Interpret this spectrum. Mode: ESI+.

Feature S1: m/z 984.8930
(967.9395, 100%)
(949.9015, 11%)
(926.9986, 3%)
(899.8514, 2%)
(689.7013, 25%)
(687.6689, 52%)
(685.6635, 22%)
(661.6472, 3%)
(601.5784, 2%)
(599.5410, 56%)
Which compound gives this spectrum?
Composition C63H118NO6+; not identified further. Observed at 29.5 min.

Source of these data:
Organism: Homo sapiens
Instrument: LTQ Velos ETD
Material: blood plasma
Clinical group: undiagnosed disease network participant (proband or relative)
Method: LC-MS/MS lipidomics positive mode
Study: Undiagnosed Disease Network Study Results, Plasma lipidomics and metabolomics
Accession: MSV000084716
